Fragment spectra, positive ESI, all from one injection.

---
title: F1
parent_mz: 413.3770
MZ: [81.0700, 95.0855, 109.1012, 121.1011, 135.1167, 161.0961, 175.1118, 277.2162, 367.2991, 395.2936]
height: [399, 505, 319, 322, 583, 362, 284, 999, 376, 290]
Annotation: Tentative composition C29H49O+. Likely class: Steroids and steroid derivatives. Observed at 7.4 min.
Peak formulas, by exact mass: 81.0700: C6H9+; 95.0855: C7H11+; 109.1012: C8H13+; 121.1011: C9H13+; 135.1167: C10H15+; 161.0961: C11H13O+; 175.1118: C12H15O+

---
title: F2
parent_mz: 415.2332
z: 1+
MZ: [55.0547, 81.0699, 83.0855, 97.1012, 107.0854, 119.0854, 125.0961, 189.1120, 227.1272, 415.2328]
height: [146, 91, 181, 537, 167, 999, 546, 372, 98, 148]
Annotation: Tentative composition C21H35O8+. This scan alone may not settle the call. Observed at 8.9 min.
Peak formulas, by exact mass: 55.0547: C4H7+; 81.0699: C6H9+; 83.0855: C6H11+; 97.1012: C7H13+; 107.0854: C8H11+; 119.0854: C9H11+; 125.0961: C8H13O+; 189.1120: C9H17O4+; 227.1272: C12H19O4+ loss of C9H16O4; 415.2328: C21H35O8+ (precursor)

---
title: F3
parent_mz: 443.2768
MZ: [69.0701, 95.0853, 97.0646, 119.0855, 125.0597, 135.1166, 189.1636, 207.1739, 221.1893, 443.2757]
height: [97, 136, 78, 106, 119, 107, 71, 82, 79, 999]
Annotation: Tentative composition C25H40NaO5+. This ion alone may not settle the call. Observed at 8.9 min.
Peak formulas, by exact mass: 69.0701: C5H9+; 95.0853: C7H11+; 97.0646: C6H9O+; 119.0855: C9H11+; 125.0597: C7H9O2+; 135.1166: C10H15+; 189.1636: C14H21+; 207.1739: C14H23O+; 221.1893: C15H25O+; 443.2757: C25H40NaO5+ (precursor)

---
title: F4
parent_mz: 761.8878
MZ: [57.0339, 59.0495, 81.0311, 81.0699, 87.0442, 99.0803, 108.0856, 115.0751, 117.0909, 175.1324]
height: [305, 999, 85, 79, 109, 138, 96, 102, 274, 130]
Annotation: Small ions: 117.0909 C6H13O2+, 115.0751 C6H11O2+, 99.0803 C6H11O+, 87.0442 C4H7O2+, 81.0699 C6H9+, 59.0495 C3H7O+, 57.0339 C3H5O+. Observed at 11.2 min.

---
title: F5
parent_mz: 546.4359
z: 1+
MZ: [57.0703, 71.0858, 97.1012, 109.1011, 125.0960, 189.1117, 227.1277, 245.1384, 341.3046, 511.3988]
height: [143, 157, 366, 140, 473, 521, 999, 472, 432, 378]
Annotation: Likely formula C30H56O7 ([M+NH4]+, ion C30H60NO7+). Likely class: Glycerolipids. Observed at 9.0 min.
Peak formulas, by exact mass: 57.0703: C4H9+; 71.0858: C5H11+; 97.1012: C7H13+; 109.1011: C8H13+; 125.0960: C8H13O+; 189.1117: C9H17O4+; 227.1277: C12H19O4+; 245.1384: C12H21O5+; 341.3046: C21H41O3+; 511.3988: C30H55O6+ loss of H2O + NH3

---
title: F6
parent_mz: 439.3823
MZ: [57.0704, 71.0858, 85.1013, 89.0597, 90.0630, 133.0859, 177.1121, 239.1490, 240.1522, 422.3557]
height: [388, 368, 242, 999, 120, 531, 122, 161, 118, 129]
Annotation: Likely formula C23H48O6 ([M+NH4]+, ion C23H52NO6+). Likely class: Organooxygen compounds. The selected precursor is its M+1 isotope peak. Observed at 7.1 min.

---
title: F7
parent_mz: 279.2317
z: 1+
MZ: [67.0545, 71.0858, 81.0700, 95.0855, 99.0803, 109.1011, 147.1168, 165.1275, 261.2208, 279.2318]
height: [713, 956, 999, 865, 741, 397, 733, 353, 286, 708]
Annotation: Ion formula C18H31O2+; adduct and structure open. Likely class: Fatty Acyls. Observed at 8.1 min.
Peak formulas, by exact mass: 67.0545: C5H7+; 71.0858: C5H11+; 81.0700: C6H9+ loss of C12H22O2; 95.0855: C7H11+ loss of C11H20O2; 99.0803: C6H11O+ loss of C12H20O; 109.1011: C8H13+ loss of C10H18O2; 147.1168: C11H15+ loss of C7H16O2; 165.1275: C11H17O+ loss of C7H14O; 261.2208: C18H29O+ loss of H2O; 279.2318: C18H31O2+ (precursor)

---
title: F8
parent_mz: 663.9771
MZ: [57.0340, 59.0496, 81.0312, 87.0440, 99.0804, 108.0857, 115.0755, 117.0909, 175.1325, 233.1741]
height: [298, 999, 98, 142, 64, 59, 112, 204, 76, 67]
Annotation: Small ions: 117.0909 C6H13O2+, 115.0755 C6H11O2+, 99.0804 C6H11O+, 87.0440 C4H7O2+, 59.0496 C3H7O+, 57.0340 C3H5O+. Observed at 11.1 min.

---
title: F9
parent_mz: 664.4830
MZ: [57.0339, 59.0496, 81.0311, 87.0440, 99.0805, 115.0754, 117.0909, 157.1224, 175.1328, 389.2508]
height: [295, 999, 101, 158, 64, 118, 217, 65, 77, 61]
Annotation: Small ions: 157.1224 C9H17O2+, 117.0909 C6H13O2+, 115.0754 C6H11O2+, 99.0805 C6H11O+, 87.0440 C4H7O2+, 59.0496 C3H7O+, 57.0339 C3H5O+. Observed at 11.2 min.

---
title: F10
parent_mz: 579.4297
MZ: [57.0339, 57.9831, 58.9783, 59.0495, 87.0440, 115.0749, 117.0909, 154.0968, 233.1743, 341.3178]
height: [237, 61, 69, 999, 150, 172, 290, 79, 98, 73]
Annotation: Small ions: 117.0909 C6H13O2+, 115.0749 C6H11O2+, 87.0440 C4H7O2+, 59.0495 C3H7O+, 57.0339 C3H5O+. Tentative formulas, best first: C36H61NaO2P+, score 0.18. Observed at 10.0 min.

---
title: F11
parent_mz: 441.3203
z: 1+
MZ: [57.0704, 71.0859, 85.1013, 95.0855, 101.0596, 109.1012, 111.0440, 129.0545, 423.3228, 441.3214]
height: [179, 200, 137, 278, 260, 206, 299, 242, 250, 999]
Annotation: Tentative composition C25H45O6+. Observed at 8.1 min.
Peak formulas, by exact mass: 57.0704: C4H9+; 71.0859: C5H11+; 85.1013: C6H13+; 95.0855: C7H11+; 101.0596: C5H9O2+; 109.1012: C8H13+; 111.0440: C6H7O2+; 129.0545: C6H9O3+; 441.3214: C25H45O6+ (precursor)

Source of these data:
Source given for the study: environmental samples
MS platform: Q Exactive
Preparation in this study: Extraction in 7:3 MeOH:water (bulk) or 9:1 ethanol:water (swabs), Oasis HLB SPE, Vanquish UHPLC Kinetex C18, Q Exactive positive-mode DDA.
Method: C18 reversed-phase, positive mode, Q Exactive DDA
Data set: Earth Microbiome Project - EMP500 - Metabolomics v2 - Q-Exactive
